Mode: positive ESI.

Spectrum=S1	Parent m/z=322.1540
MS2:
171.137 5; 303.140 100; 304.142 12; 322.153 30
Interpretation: Ion formula probably C19H20N3O2+. A better scan would help confirm this. Retention time: 130 s.

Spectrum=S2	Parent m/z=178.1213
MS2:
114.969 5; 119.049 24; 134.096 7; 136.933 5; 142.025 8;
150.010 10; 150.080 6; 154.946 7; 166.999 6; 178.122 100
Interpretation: Ion formula probably C11H16NO+. A better scan would help confirm this. Retention time: 108 s.

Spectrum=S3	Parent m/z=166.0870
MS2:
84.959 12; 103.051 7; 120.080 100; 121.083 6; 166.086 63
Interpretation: [M+H]+ of C9H11NO2; best candidate, uncertain: Phenylalanine, NC(Cc1ccccc1)C(=O)O. A better scan would help confirm this. Estimated probability 0.60. Retention time: 55 s.
Fragment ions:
  120.080: C8H10N+
  166.086: precursor
Chance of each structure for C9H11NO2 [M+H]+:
  Phenylalanine, NC(Cc1ccccc1)C(=O)O, p=0.60
  not listed, p=0.40

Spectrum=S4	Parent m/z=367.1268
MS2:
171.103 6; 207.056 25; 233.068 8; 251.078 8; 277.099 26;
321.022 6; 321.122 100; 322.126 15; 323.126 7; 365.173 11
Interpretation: Ion formula probably C20H19N2O5+. A better scan would help confirm this. Estimated probability 0.74. Retention time: 139 s.
Fragment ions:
  321.122: C19H17N2O3+

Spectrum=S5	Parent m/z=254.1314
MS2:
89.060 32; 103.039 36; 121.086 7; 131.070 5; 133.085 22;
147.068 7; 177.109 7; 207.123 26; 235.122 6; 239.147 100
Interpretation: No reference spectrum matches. Formula: undetermined. Retention time: 124 s.

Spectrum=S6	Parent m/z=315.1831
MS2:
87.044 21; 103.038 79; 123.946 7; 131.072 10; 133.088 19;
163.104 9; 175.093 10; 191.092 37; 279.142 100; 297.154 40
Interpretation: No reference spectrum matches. Formula: undetermined. Small ions: 103.038 C4H7O3+, 87.044 C4H7O2+. Retention time: 136 s.

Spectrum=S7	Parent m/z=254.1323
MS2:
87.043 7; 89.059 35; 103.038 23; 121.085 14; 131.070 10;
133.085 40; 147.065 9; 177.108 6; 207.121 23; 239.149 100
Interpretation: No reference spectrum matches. Formula: undetermined. Small ions: 121.085 C5H13O3+, 103.038 C4H7O3+, 89.059 C4H9O2+, 87.043 C4H7O2+. Often a marker: 89.059 (polyethylene glycol unit); isomers are possible. Retention time: 125 s.

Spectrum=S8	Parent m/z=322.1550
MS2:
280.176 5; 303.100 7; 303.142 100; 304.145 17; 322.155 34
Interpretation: Ion formula probably C19H20N3O2+. A better scan would help confirm this. Retention time: 131 s.

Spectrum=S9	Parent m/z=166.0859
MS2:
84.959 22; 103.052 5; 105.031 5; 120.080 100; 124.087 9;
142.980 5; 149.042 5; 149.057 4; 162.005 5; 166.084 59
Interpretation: Likely formula C9H11NO2 ([M+H]+, ion C9H12NO2+). A better scan would help confirm this. Estimated probability 0.87. Retention time: 48 s.
Fragment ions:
  120.080: C8H10N+
  166.084: precursor
Chance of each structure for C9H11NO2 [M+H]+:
  Phenylalanine, NC(Cc1ccccc1)C(=O)O, p=0.17
  not listed, p=0.83

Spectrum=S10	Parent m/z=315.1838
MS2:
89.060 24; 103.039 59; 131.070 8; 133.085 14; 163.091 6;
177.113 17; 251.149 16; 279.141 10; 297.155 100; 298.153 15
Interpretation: Reads as magnesium adduct ion (MgC15H31O3S+). Estimated probability 0.50. Retention time: 138 s.

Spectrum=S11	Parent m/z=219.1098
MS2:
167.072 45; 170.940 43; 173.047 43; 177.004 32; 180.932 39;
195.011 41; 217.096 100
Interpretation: Ion formula probably C10H16N2NaO2+. Another ion of the same compound would help confirm this. Retention time: 84 s.

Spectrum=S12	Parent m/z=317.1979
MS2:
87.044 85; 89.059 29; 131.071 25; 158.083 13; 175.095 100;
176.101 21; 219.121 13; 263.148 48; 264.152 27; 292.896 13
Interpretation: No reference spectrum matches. Formula: undetermined. Small ions: 89.059 C4H9O2+, 87.044 C4H7O2+. Often a marker: 89.059 (polyethylene glycol unit); isomers are possible. Retention time: 133 s.

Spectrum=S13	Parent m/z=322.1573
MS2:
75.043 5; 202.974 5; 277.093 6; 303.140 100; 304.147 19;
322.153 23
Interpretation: Ion formula probably C19H20N3O2+. A better scan would help confirm this. Retention time: 130 s.

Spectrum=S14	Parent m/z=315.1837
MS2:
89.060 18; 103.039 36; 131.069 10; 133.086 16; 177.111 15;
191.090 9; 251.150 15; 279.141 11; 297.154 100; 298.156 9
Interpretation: Reads as magnesium adduct ion (MgC15H31O3S+). Estimated probability 0.50. Retention time: 138 s.

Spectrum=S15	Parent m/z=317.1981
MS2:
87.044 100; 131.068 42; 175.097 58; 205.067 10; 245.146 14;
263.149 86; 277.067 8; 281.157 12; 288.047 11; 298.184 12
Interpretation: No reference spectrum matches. Formula: undetermined. Small ions: 87.044 C4H7O2+. Retention time: 131 s.

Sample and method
Sample origin: Homo sapiens
Mass spectrometer: maXis
Study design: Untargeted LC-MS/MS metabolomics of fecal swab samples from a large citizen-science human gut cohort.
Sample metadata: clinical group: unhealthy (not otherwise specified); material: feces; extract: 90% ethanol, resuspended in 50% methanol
Title: AmericanGut3K dataset
Repository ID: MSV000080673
